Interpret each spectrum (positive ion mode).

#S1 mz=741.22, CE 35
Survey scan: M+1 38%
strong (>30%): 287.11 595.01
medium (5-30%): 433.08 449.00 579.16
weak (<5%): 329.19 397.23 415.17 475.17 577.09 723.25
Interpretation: Best ion formula, uncertain: C33H41O19+. This spectrum alone may not be enough to confirm it. (p = 0.74). It comes off at 2452 s.
Chance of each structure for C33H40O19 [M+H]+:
- Kaempferol-3-Glucoside-2''-Rhamnoside-7-Rhamnoside, CC1OC(Oc2cc(O)c3c(=O)c(OC4OC(CO)C(O)C(O)C4OC4OC(C)C(O)C(O)C4O)c(-c4ccc(O)cc4)oc3c2)C(O)C(O)C1O: 0.16
- CC1OC(Oc2c(-c3ccc(O)cc3)oc3cc(OC4OC(CO)C(O)C(O)C4OC4OC(C)C(O)C(O)C4O)cc(O)c3c2=O)C(O)C(O)C1O: 0.08
- CC1OC(Oc2cc(O)c3c(=O)c(OC4OC(C)C(O)C(O)C4OC4OC(CO)C(O)C(O)C4O)c(-c4ccc(O)cc4)oc3c2)C(O)C(O)C1O: 0.06
- CC1OC(Oc2cc(O)c3c(=O)c(OC4OC(C)C(OC5OC(CO)C(O)C(O)C5O)C(O)C4O)c(-c4ccc(O)cc4)oc3c2)C(O)C(O)C1O: 0.05
- Grosvenorine, CC1OC(Oc2c(-c3ccc(O)cc3)oc3cc(OC4OC(C)C(O)C(O)C4OC4OC(CO)C(O)C(O)C4O)cc(O)c3c2=O)C(O)C(O)C1O: 0.04
- not listed: 0.61

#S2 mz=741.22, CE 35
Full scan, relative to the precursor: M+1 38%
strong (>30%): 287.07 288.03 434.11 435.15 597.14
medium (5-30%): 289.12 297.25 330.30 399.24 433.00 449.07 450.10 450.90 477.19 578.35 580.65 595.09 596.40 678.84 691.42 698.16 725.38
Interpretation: Best ion formula, uncertain: C33H41O19+. This spectrum alone may not be enough to confirm it. It comes off at 2454 s.

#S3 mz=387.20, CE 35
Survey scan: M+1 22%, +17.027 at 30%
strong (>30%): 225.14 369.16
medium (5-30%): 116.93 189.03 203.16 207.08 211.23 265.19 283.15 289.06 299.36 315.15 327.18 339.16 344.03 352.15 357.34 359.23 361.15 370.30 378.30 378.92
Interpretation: Best ion formula, uncertain: C19H31O8+. This spectrum alone may not be enough to confirm it. It comes off at 2474 s.

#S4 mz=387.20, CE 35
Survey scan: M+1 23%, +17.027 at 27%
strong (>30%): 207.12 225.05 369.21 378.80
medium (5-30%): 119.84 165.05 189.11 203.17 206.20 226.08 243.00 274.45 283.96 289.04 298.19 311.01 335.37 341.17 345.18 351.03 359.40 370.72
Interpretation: Best ion formula, uncertain: C19H31O8+. This spectrum alone may not be enough to confirm it. It comes off at 2476 s.

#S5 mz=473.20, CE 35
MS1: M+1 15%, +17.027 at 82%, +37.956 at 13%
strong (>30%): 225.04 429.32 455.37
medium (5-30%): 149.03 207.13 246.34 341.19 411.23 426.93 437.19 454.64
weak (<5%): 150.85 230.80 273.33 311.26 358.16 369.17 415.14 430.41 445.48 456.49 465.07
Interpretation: Best ion formula, uncertain: C22H33O11+. This spectrum alone may not be enough to confirm it. It comes off at 2508 s.

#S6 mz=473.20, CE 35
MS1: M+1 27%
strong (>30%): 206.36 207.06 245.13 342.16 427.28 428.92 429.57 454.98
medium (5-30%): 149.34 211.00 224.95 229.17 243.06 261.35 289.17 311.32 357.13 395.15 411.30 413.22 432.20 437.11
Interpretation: Best ion formula, uncertain: C22H33O11+. This spectrum alone may not be enough to confirm it. It comes off at 2541 s.

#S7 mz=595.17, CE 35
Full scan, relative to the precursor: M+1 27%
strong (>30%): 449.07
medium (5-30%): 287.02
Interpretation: Best ion formula, uncertain: C27H31O15+. This spectrum alone may not be enough to confirm it. (p = 0.84). It comes off at 2553 s.

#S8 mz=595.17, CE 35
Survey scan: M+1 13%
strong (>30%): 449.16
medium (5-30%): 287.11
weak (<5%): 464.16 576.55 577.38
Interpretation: Best ion formula, uncertain: C27H31O15+. This spectrum alone may not be enough to confirm it. (p = 0.84). It comes off at 2558 s.

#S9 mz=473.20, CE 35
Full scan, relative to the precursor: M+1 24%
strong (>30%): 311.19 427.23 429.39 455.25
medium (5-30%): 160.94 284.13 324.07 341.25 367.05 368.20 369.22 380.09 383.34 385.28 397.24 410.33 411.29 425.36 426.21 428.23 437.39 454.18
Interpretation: Best ion formula, uncertain: C22H33O11+. This spectrum alone may not be enough to confirm it. It comes off at 2570 s.

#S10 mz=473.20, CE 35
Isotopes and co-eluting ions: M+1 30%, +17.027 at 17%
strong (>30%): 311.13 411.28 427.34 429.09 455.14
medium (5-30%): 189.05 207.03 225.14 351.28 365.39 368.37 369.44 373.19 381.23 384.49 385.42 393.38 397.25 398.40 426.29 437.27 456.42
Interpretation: Best ion formula, uncertain: C22H33O11+. This spectrum alone may not be enough to confirm it. It comes off at 2573 s.

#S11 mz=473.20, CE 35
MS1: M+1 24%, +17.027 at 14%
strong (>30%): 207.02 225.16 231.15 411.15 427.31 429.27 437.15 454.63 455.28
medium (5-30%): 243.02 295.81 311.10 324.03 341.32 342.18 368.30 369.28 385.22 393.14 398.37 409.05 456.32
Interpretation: Best ion formula, uncertain: C22H33O11+. This spectrum alone may not be enough to confirm it. It comes off at 2576 s.

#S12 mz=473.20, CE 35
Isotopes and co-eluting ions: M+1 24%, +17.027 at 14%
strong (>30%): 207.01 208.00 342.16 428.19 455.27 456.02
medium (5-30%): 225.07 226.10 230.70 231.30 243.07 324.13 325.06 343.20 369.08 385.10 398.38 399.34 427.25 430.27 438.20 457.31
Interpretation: Best ion formula, uncertain: C22H33O11+. This spectrum alone may not be enough to confirm it. It comes off at 2576 s.

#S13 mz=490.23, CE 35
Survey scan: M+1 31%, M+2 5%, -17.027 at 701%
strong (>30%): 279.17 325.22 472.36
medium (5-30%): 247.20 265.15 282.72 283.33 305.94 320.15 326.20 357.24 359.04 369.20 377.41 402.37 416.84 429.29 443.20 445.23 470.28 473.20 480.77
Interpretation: Best ion formula, uncertain: C22H36NO11+. This spectrum alone may not be enough to confirm it. It comes off at 2577 s.

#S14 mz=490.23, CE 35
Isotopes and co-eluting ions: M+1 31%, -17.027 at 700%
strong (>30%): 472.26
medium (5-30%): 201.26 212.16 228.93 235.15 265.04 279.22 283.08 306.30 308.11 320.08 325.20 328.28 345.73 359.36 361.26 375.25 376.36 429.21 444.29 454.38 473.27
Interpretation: Best ion formula, uncertain: C22H36NO11+. This spectrum alone may not be enough to confirm it. It comes off at 2578 s.

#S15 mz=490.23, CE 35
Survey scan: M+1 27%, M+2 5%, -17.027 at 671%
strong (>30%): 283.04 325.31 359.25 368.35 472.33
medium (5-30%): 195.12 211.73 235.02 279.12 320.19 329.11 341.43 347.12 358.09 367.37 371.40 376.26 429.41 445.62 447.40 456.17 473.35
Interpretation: Best ion formula, uncertain: C22H36NO11+. This spectrum alone may not be enough to confirm it. It comes off at 2580 s.

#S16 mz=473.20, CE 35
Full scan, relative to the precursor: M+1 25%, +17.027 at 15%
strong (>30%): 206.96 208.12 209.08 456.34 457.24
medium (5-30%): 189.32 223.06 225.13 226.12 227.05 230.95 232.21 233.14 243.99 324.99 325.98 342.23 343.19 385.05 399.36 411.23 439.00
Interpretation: Best ion formula, uncertain: C22H33O11+. This spectrum alone may not be enough to confirm it. It comes off at 2580 s.

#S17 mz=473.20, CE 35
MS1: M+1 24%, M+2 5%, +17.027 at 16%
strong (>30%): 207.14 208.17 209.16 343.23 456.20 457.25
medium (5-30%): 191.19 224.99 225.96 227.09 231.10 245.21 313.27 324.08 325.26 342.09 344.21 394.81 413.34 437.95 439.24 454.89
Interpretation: Best ion formula, uncertain: C22H33O11+. This spectrum alone may not be enough to confirm it. It comes off at 2583 s.

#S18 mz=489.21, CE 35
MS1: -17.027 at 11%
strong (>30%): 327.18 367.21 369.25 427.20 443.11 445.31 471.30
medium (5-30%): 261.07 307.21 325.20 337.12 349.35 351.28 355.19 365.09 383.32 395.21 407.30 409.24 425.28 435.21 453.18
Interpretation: Best ion formula, uncertain: C26H33O9+. This spectrum alone may not be enough to confirm it. It comes off at 2595 s.

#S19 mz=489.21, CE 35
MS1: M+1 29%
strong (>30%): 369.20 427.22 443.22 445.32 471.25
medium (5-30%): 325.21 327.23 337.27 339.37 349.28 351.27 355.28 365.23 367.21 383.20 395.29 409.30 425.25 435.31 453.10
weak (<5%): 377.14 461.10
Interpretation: Best ion formula, uncertain: C26H33O9+. This spectrum alone may not be enough to confirm it. It comes off at 2598 s.

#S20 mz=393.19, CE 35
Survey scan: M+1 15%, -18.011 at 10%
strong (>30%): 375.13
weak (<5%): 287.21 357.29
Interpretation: Best ion formula, uncertain: C21H29O7+. This spectrum alone may not be enough to confirm it. It comes off at 2623 s.

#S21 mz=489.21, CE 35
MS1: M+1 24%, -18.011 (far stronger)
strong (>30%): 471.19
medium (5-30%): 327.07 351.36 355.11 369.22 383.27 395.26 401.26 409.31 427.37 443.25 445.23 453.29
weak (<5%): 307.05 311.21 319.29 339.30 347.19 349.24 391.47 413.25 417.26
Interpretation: Best ion formula, uncertain: C26H33O9+. This spectrum alone may not be enough to confirm it. It comes off at 2627 s.

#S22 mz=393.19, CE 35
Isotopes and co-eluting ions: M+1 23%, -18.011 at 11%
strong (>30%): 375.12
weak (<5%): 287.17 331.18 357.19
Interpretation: Best ion formula, uncertain: C21H29O7+. This spectrum alone may not be enough to confirm it. It comes off at 2627 s.

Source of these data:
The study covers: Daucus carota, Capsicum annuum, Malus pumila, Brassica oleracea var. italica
Mass spectrometer: LTQ-FT (Thermo Fisher Scientific)
Run details: tissue: peeled fruit; isolate: KDRI2022_SE62_KP010; organism: Citrus unshiu
Data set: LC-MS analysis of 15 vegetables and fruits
